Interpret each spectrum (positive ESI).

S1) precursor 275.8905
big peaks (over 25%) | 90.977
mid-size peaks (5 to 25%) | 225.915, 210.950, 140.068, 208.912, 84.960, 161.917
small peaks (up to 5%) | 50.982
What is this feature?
Reads as inorganic or metal-containing ion. (p = 0.80). Retention time: 16 s.

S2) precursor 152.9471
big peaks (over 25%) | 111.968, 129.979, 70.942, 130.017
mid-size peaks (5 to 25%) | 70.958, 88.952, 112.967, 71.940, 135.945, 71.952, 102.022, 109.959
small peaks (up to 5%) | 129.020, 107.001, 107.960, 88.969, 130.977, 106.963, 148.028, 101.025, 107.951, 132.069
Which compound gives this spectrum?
Reads as inorganic or metal-containing ion. (p = 0.80). Retention time: 17 s.

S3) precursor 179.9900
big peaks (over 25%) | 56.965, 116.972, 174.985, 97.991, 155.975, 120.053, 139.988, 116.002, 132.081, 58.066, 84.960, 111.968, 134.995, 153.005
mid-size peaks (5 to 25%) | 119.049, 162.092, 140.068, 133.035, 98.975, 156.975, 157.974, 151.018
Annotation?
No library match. No formula scored well. Retention time: 18 s.

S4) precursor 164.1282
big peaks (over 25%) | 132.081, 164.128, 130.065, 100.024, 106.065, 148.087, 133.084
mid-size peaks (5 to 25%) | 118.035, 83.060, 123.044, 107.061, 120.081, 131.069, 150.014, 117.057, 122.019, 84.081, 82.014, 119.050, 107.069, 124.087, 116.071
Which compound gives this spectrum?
Ion formula probably C7H18NO3+. This ion alone may not settle the call. Some main peaks are unassigned, so the spectrum may be mixed. Retention time: 18 s.

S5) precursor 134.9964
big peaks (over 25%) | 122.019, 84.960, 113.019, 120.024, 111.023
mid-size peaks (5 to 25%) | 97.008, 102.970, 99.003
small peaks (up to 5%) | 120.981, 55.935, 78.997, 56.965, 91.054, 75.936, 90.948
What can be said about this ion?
Probably not a sample metabolite as such: calcium adduct ion, CaC3H6NONa+. (p = 0.86). Retention time: 26 s.

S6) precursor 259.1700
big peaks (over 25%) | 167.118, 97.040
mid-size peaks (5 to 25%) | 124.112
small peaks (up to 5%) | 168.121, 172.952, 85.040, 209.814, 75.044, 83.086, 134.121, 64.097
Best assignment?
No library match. No formula scored well. Retention time: 230 s.

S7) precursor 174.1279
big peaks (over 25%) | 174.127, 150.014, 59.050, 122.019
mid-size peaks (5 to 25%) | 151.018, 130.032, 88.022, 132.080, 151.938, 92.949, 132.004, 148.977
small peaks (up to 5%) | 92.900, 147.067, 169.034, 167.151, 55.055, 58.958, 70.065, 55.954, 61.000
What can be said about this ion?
Ion formula probably C12H16N+. This spectrum alone may not be enough to confirm it. Some main peaks are unassigned, so the spectrum may be mixed. Retention time: 253 s.

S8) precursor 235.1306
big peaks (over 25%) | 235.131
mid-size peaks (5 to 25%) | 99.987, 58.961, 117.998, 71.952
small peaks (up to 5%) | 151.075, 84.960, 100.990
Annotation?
Composition C12H20NaO3+; not identified further. This ion alone may not settle the call. Retention time: 323 s.

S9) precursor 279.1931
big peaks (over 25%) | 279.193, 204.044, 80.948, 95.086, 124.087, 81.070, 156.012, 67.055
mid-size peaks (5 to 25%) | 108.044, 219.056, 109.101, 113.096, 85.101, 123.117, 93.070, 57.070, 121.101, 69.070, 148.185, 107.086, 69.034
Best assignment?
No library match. No formula scored well. Retention time: 365 s.

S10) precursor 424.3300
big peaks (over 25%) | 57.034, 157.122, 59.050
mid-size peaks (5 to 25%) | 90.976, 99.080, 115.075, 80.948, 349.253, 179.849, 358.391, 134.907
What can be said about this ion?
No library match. No formula scored well. Retention time: 383 s.

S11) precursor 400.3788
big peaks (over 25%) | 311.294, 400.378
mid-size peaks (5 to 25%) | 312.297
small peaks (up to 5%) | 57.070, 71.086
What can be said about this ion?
Ion C24H50NO3+, likely [M]+ of C24H50NO3; structure open. (p = 0.82). Retention time: 455 s.
Possible structures for C24H50NO3 [M]+ (probability): 49% 2-hydroxyethyl-dimethyl-(2-octadecanoyloxyethyl)azanium, CCCCCCCCCCCCCCCCCC(=O)OCC[N+](C)(C)CCO; 51% something else
Assigned peaks: 311.294 C20H39O2+ (C4H11NO lost); 400.378 precursor

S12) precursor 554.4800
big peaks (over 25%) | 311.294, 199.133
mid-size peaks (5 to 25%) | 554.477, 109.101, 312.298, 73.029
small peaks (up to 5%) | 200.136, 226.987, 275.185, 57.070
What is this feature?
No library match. Ranked ion formulas (unconfirmed): C33H64NO5+ (score 0.45, explains 80%). Retention time: 488 s.

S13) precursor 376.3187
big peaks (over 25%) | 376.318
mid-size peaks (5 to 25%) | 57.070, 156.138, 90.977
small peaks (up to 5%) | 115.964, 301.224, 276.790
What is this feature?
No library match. No formula scored well. Retention time: 572 s.

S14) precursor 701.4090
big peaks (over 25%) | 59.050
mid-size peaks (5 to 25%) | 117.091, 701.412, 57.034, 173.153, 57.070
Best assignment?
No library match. Ranked ion formulas (unconfirmed): C36H61O13+ (score 0.16, explains 100%). Retention time: 646 s.

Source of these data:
MS platform: Q Exactive
Study design: Untargeted metabolomics of cheese-associated microbial cultures, including bacterial and fungal isolates grown alone and in co-culture with E. coli strains. The design includes monocultures and pairwise co-cultures plus solvent, wash and standard runs.
Method: C18 RP-UHPLC positive, Q Exactive
Run type: blank
Dataset: cheese cultures - Jan 2018
